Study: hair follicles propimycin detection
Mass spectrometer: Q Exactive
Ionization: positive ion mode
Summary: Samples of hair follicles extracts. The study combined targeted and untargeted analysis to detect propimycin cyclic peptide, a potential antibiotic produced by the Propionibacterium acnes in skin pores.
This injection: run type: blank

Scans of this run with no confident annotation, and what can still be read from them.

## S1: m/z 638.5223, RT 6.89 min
strong (>30%): 89.060 133.086
medium (5-30%): 81.071 [C6H9+] 83.086 [C6H11+] 85.102 [C6H13+] 87.045 [C4H7O2+] 95.086 [C7H11+] 97.101 [C7H13+] 109.102 [C8H13+] 111.118 [C8H15+] 171.014 [C3H7O8+] 177.112 226.954 283.265 [C18H35O2+] 311.300 371.235
weak (<5%): 90.977 117.092 123.118 125.134 134.091 155.020 158.965 184.075 221.141 389.251 447.355 621.505
-> [M+NH4]+ of C34H68O9; a weak lead is CCCCCCCCC=CCCCCCCCCOCCOCCOCCOCCOCCOCCOCCOCCO or something close to it. Likely class: Organooxygen compounds. Confidence 0.51.
Ranked candidates for C34H68O9 [M+NH4]+: CCCCCCCCC=CCCCCCCCCOCCOCCOCCOCCOCCOCCOCCOCCO, p=51%; CCCCCCCCC=CCCCCCCCCC(O)COCCOCCOCCOCCOCCOCCOCCO, p=6%; other, p=43%

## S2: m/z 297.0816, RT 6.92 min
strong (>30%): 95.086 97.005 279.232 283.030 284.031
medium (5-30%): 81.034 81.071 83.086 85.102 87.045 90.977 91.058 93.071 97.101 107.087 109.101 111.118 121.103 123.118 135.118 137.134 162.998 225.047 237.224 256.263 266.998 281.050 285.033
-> By mass alone: 135.118 C10H15+, 123.118 C9H15+, 121.103 C9H13+, 111.118 C8H15+, 107.087 C8H11+, 97.101 C7H13+, 93.071 C7H9+, 87.045 C4H7O2+, 85.102 C6H13+, 83.086 C6H11+, 81.071 C6H9+.

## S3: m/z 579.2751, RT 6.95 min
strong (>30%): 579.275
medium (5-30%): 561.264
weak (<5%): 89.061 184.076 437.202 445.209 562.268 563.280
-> Precursor loses H2O to 561.264. By mass alone: 89.061 C4H9O2+. Formula candidates: C25H43N2O13+ (score 0.38, explains 100%).

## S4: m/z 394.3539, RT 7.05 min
strong (>30%): 89.060 195.123 [C8H19O5+] 227.201
medium (5-30%): 85.101 [C6H13+] 133.086 151.097 [C6H15O4+] 177.112 196.126 228.204 377.329 [C21H45O5+]
weak (<5%): 90.063 107.070 [C4H11O3+] 113.097 134.091
-> The ion is C21H48NO5+. Likely class: Organooxygen compounds. Confidence 0.99.

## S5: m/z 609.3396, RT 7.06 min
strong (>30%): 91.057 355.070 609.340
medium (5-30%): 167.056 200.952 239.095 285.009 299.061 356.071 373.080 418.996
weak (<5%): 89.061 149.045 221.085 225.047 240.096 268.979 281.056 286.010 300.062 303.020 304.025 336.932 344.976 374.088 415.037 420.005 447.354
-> The ion is C34H50NaO8+. Another ion of the same compound would help confirm this. Some main peaks are unassigned, so the spectrum may be mixed.

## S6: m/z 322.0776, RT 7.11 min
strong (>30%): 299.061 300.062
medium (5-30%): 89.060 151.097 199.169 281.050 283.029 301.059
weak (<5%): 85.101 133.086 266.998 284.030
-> Likely siloxane background ion. Confidence 0.95.

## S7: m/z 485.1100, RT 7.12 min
strong (>30%): 485.112 [C23H21F3N2NaO3S+ (precursor)]
medium (5-30%): 223.064 224.065 [C10H10F3NNa+] 225.065 226.062 227.044 227.060 301.065 302.059 303.057
weak (<5%): 91.057 [C4H11S+] 93.054 [C3H9O3+] 95.087 [C7H11+] 140.070 167.055 168.058 169.055 [C6H8F2N2Na+] 171.014 [C5H3F3N2Na+] 225.043 226.046 228.045 229.021 229.042 289.009 300.066 304.063 359.067 447.358
-> Ion formula probably C23H21F3N2NaO3S+. Another ion of the same compound would help confirm this. Confidence 0.89.

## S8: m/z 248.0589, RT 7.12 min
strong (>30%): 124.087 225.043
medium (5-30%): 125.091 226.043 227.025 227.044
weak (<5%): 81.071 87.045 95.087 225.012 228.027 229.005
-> Likely siloxane background ion. Confidence 0.95.

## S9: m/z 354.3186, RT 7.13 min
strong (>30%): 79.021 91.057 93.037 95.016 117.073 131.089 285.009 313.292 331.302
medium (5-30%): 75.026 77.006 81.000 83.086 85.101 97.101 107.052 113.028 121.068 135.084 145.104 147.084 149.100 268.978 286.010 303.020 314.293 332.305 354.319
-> By mass alone: 97.101 C7H13+, 85.101 C6H13+, 83.086 C6H11+.

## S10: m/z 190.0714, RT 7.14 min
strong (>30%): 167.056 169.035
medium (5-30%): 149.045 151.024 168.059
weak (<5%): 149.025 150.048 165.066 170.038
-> Likely siloxane background ion. Confidence 0.95.

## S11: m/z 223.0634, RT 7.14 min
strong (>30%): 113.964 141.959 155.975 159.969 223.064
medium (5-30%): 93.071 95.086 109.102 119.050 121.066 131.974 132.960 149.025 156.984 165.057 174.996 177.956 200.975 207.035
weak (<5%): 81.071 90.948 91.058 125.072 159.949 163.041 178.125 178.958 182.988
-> By mass alone: 95.086 C7H11+, 93.071 C7H9+, 81.071 C6H9+.

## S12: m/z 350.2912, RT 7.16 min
strong (>30%): 89.060 151.097 [C6H15O4+] 227.201
medium (5-30%): 81.070 [C6H9+] 85.101 [C6H13+] 95.085 [C7H11+] 133.086 195.123 [C8H19O5+] 228.204 335.284
weak (<5%): 83.086 90.063 95.016 97.101 107.070 [C4H11O3+] 109.101 123.117 152.100 179.091 333.300
-> Ion C18H40NO5+, likely [M+NH4]+ of C18H36O5; structure open. Confidence 0.95.
Ranked candidates for C18H36O5 [M+NH4]+: 2-[2-(2-hydroxyethoxy)ethoxy]ethyl dodecanoate, CCCCCCCCCCCC(=O)OCCOCCOCCO, p=34%; other, p=66%

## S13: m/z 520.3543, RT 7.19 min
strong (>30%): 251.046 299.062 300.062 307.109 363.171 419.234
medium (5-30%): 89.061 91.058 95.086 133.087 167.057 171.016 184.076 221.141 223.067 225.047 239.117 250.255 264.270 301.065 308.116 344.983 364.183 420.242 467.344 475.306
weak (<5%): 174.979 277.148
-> By mass alone: 95.086 C7H11+, 89.061 C4H9O2+.

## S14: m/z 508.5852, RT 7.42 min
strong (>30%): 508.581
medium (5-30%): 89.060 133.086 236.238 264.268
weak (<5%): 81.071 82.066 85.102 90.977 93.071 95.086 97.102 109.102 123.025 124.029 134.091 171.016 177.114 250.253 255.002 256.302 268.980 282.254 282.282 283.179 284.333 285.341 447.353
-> Ion formula probably C35H74N+.

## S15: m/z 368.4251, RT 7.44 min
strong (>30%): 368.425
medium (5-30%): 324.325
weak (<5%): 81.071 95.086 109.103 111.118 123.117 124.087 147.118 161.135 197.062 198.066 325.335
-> Ion formula probably C25H54N+. This spectrum alone may not be enough to confirm it.
